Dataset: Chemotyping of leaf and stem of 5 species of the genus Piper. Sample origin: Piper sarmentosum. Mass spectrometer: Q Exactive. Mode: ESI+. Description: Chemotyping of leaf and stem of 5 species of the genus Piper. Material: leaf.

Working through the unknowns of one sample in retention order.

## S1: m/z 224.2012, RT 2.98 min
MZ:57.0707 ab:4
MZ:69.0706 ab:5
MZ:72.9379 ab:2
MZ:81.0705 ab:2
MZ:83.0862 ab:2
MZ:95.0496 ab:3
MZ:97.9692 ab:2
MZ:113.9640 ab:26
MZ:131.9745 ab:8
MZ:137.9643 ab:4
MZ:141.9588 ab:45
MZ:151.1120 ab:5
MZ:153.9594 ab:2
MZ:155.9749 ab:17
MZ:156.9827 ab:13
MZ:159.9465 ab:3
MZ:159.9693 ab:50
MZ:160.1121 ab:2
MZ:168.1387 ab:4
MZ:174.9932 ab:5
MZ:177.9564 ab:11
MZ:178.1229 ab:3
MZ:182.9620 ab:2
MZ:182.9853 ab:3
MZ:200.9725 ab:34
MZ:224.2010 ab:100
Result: Ion formula C14H26NO+; adduct and structure open. Much of the strong signal is not assigned to this ion.

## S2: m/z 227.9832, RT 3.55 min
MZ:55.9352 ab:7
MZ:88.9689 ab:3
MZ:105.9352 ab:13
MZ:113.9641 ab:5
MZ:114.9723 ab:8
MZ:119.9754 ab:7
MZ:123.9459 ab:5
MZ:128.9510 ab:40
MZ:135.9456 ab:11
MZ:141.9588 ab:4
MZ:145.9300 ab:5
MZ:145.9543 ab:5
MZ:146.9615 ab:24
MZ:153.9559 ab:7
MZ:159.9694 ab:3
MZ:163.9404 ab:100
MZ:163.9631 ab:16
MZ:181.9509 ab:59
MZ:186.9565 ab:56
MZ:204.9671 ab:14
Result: Reads as inorganic or metal-containing ion.

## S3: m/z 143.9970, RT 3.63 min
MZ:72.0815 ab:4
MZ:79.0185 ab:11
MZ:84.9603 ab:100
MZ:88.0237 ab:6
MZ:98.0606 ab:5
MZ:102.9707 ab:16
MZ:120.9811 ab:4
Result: Probably not a sample metabolite as such: calcium adduct ion, CaC3H6NO3+.

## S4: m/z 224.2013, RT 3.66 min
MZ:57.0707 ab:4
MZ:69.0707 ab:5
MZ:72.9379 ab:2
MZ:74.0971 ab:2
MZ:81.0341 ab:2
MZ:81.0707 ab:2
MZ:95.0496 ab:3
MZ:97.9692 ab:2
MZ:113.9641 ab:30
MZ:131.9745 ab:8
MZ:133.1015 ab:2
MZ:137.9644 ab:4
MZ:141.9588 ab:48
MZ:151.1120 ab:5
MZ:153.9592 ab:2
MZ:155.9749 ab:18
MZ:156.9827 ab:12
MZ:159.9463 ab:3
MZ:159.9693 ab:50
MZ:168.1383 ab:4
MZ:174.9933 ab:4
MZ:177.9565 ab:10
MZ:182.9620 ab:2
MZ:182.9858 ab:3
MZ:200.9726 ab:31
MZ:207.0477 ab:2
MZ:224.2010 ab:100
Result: Ion formula C14H26NO+; adduct and structure open. Much of the strong signal is not assigned to this ion.

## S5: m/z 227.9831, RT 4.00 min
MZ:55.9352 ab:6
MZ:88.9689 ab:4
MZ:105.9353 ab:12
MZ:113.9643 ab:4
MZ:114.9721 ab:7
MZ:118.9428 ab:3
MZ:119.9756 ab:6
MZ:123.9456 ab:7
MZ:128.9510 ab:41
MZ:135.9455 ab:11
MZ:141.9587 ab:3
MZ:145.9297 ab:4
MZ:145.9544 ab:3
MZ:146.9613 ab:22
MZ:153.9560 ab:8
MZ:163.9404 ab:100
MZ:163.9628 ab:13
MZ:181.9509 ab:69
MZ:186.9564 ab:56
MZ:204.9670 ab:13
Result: Reads as inorganic or metal-containing ion.

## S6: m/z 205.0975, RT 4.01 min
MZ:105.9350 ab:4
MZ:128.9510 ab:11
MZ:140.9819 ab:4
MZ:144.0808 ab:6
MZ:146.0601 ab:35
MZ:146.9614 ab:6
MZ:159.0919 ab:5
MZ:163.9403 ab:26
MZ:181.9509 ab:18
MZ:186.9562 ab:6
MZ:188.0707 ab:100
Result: [M+H]+ of C11H12N2O2; a weak lead is Tryptophan, NC(Cc1c[nH]c2ccccc12)C(=O)O or something close to it. A better scan would help confirm this.
Fragment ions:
188.0707 = C11H10NO2+ (loss of NH3)
159.0919 = C10H11N2+ (loss of CH2O2)
146.0601 = C9H8NO+ (loss of C2H5NO)
144.0808 = C10H10N+ (loss of CH3NO2)
Ranked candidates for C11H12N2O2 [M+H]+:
Tryptophan, NC(Cc1c[nH]c2ccccc12)C(=O)O 0.47
other 0.53

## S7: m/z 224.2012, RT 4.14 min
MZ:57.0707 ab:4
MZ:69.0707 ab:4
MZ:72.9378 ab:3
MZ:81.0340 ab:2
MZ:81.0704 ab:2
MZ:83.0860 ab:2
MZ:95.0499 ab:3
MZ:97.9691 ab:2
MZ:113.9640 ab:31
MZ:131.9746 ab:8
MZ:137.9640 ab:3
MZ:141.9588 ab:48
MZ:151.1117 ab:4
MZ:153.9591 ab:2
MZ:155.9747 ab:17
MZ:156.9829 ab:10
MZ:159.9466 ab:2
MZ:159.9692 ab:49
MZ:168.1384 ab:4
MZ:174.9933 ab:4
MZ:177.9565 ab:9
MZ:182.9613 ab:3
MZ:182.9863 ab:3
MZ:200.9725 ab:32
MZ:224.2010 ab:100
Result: Ion formula C14H26NO+; adduct and structure open. Much of the strong signal is not assigned to this ion.

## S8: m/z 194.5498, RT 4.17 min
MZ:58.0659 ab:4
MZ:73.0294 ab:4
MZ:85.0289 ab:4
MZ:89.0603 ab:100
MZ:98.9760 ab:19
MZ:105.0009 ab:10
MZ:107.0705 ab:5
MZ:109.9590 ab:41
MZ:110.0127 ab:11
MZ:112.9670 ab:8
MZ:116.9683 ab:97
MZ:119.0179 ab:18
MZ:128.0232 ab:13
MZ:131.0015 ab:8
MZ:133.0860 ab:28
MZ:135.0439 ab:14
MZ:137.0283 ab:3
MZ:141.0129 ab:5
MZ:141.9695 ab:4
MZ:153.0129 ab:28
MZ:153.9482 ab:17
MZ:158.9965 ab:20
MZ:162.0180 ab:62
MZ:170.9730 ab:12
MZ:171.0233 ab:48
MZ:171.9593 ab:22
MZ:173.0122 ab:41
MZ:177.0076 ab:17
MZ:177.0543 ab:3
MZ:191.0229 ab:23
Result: No confident match or formula.

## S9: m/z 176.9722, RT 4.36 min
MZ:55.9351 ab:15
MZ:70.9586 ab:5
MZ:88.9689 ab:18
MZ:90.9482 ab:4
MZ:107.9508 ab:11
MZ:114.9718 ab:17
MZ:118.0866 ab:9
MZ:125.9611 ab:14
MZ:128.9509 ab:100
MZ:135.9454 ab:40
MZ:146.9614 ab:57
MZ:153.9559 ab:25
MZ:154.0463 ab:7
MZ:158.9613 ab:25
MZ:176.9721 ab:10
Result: Reads as inorganic or metal-containing ion.

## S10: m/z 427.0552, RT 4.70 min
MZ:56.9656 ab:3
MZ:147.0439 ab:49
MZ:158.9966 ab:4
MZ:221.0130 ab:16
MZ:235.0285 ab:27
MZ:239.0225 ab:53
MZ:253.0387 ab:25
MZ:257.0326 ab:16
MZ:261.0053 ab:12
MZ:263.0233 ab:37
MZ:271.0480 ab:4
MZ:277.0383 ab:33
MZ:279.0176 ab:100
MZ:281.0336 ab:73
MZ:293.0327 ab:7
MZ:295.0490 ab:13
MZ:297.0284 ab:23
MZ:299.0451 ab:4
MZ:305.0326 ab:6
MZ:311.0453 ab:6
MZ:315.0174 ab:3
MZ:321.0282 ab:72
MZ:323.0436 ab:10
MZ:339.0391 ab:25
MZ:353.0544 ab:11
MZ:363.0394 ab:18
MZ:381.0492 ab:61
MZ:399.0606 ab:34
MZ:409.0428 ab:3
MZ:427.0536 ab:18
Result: Reads as metal adduct ion.

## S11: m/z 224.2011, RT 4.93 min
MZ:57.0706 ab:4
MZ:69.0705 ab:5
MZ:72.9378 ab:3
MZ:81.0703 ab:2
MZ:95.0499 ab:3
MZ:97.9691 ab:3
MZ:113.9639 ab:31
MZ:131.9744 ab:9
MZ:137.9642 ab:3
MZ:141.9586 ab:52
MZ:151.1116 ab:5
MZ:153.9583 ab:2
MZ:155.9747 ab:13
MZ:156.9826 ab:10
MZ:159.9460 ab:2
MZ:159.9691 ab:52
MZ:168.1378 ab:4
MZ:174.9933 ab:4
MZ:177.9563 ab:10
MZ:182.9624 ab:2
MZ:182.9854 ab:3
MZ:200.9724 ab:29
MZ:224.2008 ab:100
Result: Ion formula C14H26NO+; adduct and structure open. Much of the strong signal is not assigned to this ion.

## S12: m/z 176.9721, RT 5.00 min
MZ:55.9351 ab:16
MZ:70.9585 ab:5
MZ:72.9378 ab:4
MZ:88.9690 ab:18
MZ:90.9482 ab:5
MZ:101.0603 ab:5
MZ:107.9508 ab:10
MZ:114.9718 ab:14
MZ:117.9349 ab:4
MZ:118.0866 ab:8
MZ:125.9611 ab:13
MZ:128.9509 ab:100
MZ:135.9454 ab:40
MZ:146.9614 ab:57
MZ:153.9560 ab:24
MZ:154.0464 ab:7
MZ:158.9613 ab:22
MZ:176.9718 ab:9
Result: Reads as inorganic or metal-containing ion.

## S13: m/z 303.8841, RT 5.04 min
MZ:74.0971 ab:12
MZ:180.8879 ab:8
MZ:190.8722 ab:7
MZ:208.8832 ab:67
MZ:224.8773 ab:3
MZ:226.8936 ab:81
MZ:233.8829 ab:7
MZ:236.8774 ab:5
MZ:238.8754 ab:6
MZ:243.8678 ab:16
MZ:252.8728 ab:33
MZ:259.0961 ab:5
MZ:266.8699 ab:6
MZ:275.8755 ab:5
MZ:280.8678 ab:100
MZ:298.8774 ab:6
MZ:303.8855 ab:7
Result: Reads as inorganic or metal-containing ion.

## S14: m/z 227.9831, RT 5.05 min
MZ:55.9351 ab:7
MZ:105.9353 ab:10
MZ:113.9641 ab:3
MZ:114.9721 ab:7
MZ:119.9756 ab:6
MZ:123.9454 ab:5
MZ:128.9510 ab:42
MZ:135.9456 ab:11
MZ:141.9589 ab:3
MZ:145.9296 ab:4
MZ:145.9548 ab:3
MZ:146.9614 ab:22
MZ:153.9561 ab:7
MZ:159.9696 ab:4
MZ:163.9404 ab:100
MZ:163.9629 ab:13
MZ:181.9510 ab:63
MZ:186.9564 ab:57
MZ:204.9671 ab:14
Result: Reads as inorganic or metal-containing ion.

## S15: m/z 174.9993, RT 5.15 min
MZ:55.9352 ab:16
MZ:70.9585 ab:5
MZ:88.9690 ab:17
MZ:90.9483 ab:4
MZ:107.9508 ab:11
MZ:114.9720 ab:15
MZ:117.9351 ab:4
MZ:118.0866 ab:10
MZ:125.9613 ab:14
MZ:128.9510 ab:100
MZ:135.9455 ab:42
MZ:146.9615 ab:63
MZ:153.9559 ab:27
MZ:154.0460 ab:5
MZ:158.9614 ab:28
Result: Reads as inorganic or metal-containing ion.

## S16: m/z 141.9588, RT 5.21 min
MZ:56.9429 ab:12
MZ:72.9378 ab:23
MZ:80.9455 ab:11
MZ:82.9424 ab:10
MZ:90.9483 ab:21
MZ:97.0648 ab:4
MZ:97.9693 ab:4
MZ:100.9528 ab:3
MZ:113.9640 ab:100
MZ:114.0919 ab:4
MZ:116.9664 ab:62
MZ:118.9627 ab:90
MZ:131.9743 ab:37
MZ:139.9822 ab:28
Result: Reads as inorganic or metal-containing ion.
